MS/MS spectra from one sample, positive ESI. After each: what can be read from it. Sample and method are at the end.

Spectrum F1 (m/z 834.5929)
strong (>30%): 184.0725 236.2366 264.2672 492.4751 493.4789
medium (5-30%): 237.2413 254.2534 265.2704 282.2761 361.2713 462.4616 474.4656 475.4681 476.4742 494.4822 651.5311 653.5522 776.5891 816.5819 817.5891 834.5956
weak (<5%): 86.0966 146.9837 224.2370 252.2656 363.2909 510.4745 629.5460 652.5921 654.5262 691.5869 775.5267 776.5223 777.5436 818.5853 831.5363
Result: Precursor loses H2O to 816.5819. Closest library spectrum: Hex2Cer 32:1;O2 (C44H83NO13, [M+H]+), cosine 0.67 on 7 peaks; too weak to name it. RT 9.6 min.

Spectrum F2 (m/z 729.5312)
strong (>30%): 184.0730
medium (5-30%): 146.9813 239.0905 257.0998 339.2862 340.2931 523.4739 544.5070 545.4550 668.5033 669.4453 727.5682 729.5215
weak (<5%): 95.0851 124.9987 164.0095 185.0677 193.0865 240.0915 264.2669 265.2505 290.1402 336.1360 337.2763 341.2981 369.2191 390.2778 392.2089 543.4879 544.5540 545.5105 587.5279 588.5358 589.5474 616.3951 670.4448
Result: Probably SM 38:7;O2, C43H75N2O6P, as [M+H-H2O]+. RT 11.1 min.
Fragment ions: 544.5070: C36H66NO2+ (C7H8NO3P lost)

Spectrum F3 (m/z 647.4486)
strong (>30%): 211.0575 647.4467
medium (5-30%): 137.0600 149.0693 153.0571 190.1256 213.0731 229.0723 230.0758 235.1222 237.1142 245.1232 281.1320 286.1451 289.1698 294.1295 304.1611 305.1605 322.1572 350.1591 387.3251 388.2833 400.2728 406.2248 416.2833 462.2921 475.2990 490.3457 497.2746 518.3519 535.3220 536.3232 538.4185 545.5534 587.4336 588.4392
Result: Ion formula probably C36H64NaO8+. A better scan would help confirm this. RT 11.1 min.

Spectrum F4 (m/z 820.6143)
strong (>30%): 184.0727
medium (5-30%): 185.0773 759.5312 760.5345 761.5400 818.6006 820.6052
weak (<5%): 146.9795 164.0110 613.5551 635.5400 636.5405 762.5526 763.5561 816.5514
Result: Ion formula probably C48H85NO7P+. The selected precursor is its M+2 isotope peak. RT 10.3 min.

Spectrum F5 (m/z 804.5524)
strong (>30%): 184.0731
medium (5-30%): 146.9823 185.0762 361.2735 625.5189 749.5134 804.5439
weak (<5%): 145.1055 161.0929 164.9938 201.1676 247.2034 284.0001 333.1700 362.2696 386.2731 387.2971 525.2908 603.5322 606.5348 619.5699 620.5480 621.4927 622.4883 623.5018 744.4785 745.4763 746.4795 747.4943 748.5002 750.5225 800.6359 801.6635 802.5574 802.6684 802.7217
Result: C46H79NO8P+; most likely C46H78NO8P as [M+H]+. No structure assigned. Likely class: Glycerophospholipids. RT 8.9 min.
Fragment ions: 804.5439: precursor; 745.4763: C43H70O8P+ (C3H9N lost); 625.5189: C41H69O4+ (C5H10NO4P lost); 603.5322: C39H71O4+; 361.2735: C23H37O3+

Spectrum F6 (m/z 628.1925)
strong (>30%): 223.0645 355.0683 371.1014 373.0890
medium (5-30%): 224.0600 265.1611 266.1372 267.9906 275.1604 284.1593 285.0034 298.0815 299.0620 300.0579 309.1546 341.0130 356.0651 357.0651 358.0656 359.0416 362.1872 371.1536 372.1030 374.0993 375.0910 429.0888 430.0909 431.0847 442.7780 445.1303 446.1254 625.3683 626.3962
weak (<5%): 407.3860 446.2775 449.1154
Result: Reads as siloxane background ion. A better scan would help confirm this. RT 9.5 min.

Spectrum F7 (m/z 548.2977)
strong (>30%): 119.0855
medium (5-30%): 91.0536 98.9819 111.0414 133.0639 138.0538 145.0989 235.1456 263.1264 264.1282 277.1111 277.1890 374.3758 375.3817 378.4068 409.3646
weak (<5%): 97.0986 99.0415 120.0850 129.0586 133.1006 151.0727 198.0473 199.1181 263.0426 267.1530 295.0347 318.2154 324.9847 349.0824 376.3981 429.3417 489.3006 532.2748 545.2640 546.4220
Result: Ion formula probably C24H48NNaO9P+. A better scan would help confirm this. RT 8.5 min.
Fragment ions: 318.2154: C14H34NNaO3P+; 263.1264: C15H19O4+; 151.0727: C7H12NaO2+; 138.0538: C7H8NO2+; 133.1006: C10H13+; 133.0639: C9H9O+; 119.0855: C9H11+; 111.0414: C4H8NaO2+; 91.0536: C7H7+

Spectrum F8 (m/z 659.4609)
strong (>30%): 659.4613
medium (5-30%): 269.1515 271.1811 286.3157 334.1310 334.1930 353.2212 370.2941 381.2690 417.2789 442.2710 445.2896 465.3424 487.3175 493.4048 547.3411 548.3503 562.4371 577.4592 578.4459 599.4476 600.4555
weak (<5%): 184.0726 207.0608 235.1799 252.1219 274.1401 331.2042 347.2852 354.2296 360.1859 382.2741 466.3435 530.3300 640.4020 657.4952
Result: Ion formula probably C36H64N2NaO7+. The call may need more than this one scan. RT 10.0 min.

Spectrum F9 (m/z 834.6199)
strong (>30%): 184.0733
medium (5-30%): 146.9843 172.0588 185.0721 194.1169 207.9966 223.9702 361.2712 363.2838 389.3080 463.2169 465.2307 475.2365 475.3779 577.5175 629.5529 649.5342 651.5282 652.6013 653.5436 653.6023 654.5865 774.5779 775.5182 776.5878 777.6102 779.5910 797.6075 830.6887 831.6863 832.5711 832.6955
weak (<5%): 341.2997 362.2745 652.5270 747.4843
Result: Tentatively the lipid PS 39:0 (C45H88NO10P, [M+H]+). RT 8.9 min.
Fragment ions: 652.6013: C44H78NO2+ (CH11O8P lost); 651.5282: C36H76O7P+ (C9H13NO3 lost); 577.5175: C37H69O4+; 194.1169: C11H16NO2+; 146.9843: C4H4O4P+

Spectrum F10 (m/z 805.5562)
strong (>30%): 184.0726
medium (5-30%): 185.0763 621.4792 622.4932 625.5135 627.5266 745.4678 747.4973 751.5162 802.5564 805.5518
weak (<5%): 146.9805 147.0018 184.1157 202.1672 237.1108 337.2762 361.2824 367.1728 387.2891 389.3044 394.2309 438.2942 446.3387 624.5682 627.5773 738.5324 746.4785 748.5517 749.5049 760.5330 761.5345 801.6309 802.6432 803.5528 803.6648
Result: Probably PC 38:7, C46H78NO8P, as [M+H]+. The selected precursor is its M+1 isotope peak. RT 10.7 min.

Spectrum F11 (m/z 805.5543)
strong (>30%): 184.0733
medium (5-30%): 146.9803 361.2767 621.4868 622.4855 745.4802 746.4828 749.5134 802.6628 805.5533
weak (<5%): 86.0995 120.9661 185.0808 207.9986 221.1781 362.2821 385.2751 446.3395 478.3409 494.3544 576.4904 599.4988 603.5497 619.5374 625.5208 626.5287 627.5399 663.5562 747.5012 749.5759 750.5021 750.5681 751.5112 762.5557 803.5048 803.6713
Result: Probably PC 38:7, C46H78NO8P, as [M+H]+. The selected precursor is its M+1 isotope peak. RT 10.0 min.

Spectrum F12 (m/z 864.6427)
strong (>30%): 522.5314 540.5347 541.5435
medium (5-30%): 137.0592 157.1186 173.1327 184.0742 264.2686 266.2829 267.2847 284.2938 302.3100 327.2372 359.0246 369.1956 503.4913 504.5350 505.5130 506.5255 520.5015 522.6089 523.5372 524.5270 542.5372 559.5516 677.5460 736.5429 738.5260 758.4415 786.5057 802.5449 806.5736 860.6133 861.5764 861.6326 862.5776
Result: Ion formula C46H90NO13+; adduct and structure open. A better scan would help confirm this. RT 11.0 min.

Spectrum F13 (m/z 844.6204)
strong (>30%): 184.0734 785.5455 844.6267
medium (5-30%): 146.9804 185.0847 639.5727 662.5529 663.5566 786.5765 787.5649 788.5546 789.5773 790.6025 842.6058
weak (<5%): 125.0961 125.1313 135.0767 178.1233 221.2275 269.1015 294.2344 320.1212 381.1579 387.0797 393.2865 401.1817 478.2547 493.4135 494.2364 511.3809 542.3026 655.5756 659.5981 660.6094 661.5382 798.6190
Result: Tentatively the lipid PC O-42:8 (C50H86NO7P, [M+H]+). RT 8.9 min.
Fragment ions: 844.6267: precursor; 789.5773: C47H82O7P+ (C3H5N lost); 788.5546: C46H79NO7P+ (C4H8 lost); 786.5765: C47H81NO6P+ (C3H6O lost); 785.5455: C47H78O7P+ (C3H9N lost); 655.5756: C40H80O4P+ (C10H7NO3 lost)

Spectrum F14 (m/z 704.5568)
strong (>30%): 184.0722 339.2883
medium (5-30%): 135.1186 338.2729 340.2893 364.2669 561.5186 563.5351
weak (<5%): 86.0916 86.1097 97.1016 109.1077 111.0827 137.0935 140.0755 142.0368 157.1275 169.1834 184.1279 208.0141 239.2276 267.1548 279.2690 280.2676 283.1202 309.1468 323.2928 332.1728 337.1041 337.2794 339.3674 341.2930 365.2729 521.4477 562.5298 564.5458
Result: Ion formula probably C39H79NO7P+. Likely class: Glycerophospholipids. RT 8.6 min.
Fragment ions: 339.2883: C21H39O3+

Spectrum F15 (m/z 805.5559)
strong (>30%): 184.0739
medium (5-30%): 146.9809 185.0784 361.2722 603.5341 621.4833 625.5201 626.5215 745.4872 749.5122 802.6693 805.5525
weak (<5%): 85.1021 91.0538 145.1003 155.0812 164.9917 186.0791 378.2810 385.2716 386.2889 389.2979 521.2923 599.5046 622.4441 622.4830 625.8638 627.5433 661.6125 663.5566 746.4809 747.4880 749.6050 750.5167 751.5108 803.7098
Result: Tentatively the lipid PC 38:7 (C46H78NO8P, [M+H]+). The selected precursor is its M+1 isotope peak. RT 9.0 min.

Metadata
Organism or sample type: Homo sapiens
Mass spectrometer: maXis
Method: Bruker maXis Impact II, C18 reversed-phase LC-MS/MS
Extract: ethyl acetate and methanol
Clinical group: cystic fibrosis
Material: sputum
Study: Longitudinal CF Sputum Samples
